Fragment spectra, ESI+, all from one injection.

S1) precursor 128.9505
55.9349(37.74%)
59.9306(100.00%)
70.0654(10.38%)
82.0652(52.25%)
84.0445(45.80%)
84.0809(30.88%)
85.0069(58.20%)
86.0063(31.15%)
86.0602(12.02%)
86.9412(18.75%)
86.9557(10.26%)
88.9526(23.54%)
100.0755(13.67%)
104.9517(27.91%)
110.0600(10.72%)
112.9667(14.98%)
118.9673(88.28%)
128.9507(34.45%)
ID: Likely inorganic or metal-containing ion. A better scan would help confirm this. (p = 0.78). RT = 11.9 min

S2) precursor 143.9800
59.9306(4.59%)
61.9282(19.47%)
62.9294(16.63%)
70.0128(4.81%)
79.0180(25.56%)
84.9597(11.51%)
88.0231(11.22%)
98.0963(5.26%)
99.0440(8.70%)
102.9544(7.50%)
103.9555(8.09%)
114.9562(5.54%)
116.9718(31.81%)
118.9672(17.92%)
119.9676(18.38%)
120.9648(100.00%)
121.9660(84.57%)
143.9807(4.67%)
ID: Likely inorganic or metal-containing ion. (p = 0.80). RT = 11.9 min

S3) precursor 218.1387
84.9596(4.67%)
135.9261(19.49%)
149.0119(7.96%)
153.9367(27.29%)
154.9419(4.51%)
172.9403(13.66%)
172.9547(5.18%)
180.9303(3.00%)
190.9534(10.02%)
200.1280(100.00%) <C10H18NO3+ loss of H2O>
201.1311(3.31%)
218.1410(14.22%) <C10H20NO4+ precursor>
ID: Ion formula probably C10H20NO4+. (p = 0.82). RT = 12.0 min

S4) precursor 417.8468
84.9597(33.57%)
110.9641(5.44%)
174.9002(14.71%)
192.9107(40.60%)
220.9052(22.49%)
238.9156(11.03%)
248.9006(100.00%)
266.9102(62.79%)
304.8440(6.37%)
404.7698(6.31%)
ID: Likely inorganic or metal-containing ion. (p = 0.80). RT = 12.1 min

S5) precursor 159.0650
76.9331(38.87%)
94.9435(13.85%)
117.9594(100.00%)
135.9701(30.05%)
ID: Likely inorganic or metal-containing ion. (p = 0.80). RT = 12.0 min

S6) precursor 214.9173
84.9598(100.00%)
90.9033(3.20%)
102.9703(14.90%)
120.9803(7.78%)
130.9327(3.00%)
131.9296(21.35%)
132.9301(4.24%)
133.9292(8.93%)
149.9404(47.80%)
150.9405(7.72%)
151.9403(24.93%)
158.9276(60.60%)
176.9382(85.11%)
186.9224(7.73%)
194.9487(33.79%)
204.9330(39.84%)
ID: Likely inorganic or metal-containing ion. (p = 0.80). RT = 11.9 min

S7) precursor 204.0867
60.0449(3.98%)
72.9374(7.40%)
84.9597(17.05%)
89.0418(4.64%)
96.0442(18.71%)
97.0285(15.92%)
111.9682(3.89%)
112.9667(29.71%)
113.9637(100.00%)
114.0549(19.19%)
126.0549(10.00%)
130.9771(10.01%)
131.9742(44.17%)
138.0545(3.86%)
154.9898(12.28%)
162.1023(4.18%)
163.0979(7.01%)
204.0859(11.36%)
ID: Ion formula probably C8H14NO5+. Another ion of the same compound would help confirm this. Some main peaks are unassigned, so the spectrum may be mixed. RT = 12.0 min

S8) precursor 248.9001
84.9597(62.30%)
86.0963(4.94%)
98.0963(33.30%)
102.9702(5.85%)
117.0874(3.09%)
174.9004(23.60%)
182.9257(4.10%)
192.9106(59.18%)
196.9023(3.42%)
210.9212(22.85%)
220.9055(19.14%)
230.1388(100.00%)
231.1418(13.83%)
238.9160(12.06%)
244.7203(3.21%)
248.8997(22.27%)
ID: Mass differences fit CO to 220.9055, C2H2O3 to 174.9004. No confident formula. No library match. RT = 12.0 min

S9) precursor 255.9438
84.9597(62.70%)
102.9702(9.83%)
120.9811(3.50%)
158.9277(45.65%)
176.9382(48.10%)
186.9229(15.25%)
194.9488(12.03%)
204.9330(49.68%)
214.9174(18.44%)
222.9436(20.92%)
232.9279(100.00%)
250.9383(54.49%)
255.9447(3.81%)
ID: Likely inorganic or metal-containing ion. (p = 0.80). RT = 12.0 min

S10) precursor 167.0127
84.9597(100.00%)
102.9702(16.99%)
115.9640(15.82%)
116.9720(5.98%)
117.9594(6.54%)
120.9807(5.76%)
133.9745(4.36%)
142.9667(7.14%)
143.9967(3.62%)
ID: Likely inorganic or metal-containing ion. (p = 0.80). RT = 11.9 min

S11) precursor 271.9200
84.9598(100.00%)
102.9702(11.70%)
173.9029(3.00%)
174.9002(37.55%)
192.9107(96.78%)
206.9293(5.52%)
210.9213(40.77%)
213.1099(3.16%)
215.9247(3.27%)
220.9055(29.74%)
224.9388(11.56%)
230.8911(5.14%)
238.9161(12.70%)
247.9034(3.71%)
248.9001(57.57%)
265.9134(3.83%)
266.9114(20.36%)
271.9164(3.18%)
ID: Likely inorganic or metal-containing ion. (p = 0.80). RT = 11.9 min

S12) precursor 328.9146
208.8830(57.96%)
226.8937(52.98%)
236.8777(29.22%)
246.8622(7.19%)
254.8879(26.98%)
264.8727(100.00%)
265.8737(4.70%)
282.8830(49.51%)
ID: Likely inorganic or metal-containing ion. (p = 0.80). RT = 12.0 min

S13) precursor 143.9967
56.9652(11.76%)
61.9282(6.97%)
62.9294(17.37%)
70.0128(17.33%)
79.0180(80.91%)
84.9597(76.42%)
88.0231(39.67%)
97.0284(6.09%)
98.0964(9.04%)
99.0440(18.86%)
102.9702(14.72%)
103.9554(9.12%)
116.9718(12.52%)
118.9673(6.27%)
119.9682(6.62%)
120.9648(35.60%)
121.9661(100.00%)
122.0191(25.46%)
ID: Low-mass fragments fit 97.0284 C5H5O2+, 79.0180 C5H3O+. No confident formula. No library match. RT = 12.0 min

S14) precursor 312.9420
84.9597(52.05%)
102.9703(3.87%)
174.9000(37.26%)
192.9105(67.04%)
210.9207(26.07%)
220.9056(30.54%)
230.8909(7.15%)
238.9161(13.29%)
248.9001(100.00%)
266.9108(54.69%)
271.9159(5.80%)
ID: Likely inorganic or metal-containing ion. (p = 0.80). RT = 12.0 min

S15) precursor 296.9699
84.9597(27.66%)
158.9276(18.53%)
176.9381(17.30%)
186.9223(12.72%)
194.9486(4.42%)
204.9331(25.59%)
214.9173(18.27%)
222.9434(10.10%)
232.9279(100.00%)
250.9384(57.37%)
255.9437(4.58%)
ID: Likely inorganic or metal-containing ion. (p = 0.80). RT = 12.0 min

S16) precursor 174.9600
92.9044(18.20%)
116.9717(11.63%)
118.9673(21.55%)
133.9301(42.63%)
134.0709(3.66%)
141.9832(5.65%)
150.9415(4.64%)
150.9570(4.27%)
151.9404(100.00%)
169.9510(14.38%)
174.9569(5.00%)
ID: Likely inorganic or metal-containing ion. (p = 0.80). RT = 11.9 min

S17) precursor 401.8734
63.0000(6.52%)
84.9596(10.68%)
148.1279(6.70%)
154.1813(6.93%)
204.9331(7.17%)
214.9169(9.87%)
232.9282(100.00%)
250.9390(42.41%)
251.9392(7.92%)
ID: Likely inorganic or metal-containing ion. (p = 0.80). RT = 12.1 min

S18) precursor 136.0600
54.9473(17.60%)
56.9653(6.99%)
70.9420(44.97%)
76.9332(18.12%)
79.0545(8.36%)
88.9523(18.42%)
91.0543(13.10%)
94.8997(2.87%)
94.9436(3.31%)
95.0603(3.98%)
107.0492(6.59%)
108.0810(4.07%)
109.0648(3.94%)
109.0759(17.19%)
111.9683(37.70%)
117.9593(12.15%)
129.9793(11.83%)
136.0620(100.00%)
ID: No confident formula. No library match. RT = 12.0 min

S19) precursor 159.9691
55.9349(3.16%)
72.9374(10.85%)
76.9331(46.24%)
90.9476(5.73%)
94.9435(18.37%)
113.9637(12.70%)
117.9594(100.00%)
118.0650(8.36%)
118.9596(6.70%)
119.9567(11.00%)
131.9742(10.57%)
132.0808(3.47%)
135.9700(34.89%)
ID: Likely inorganic or metal-containing ion. (p = 0.80). RT = 12.0 min

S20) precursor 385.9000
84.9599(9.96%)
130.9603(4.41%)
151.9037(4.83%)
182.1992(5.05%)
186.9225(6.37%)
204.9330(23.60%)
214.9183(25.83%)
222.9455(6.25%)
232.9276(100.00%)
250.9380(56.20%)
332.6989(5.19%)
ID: Likely inorganic or metal-containing ion. (p = 0.80). RT = 12.0 min

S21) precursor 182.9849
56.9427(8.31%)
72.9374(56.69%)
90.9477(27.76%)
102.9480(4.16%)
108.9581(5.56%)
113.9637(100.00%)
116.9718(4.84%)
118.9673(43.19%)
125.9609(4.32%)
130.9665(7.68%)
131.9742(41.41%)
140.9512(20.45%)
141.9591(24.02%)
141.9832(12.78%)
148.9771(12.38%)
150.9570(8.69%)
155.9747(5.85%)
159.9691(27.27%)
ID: Likely inorganic or metal-containing ion. (p = 0.80). RT = 12.0 min

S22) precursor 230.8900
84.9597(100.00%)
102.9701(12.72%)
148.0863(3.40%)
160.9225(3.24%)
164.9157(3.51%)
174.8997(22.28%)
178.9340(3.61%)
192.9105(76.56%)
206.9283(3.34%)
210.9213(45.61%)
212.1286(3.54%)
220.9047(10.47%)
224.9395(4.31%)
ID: Likely inorganic or metal-containing ion. (p = 0.80). RT = 12.0 min

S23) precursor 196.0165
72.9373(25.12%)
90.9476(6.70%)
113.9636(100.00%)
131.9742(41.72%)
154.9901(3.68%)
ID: Likely inorganic or metal-containing ion. (p = 0.80). RT = 12.0 min

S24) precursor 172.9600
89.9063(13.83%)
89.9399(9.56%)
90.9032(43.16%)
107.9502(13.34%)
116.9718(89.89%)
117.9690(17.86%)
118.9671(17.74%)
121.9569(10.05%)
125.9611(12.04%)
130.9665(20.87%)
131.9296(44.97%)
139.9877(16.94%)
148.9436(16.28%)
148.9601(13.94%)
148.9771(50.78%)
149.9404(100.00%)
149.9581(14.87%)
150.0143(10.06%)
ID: Likely inorganic or metal-containing ion. (p = 0.80). RT = 11.9 min

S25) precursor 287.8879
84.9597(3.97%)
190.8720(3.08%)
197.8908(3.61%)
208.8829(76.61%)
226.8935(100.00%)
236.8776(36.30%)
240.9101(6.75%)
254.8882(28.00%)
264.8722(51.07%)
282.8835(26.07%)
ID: Likely inorganic or metal-containing ion. (p = 0.80). RT = 12.0 min

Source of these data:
Source given for the study: C57BL/6N
Acquired on: Q Exactive
Study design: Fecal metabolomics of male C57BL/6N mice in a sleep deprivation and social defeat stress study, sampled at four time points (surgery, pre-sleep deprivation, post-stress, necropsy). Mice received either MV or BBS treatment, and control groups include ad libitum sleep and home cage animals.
Material: control food
Method: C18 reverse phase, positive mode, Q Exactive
Time: post stress
Latitude and longitude as deposited: 42.06 N, 87.67 W
Extract: methanol-water (1:1)
Data set: ONR Primary - Stool
Tags: sleep, GNPS, ONR, Stool, Metabolomics
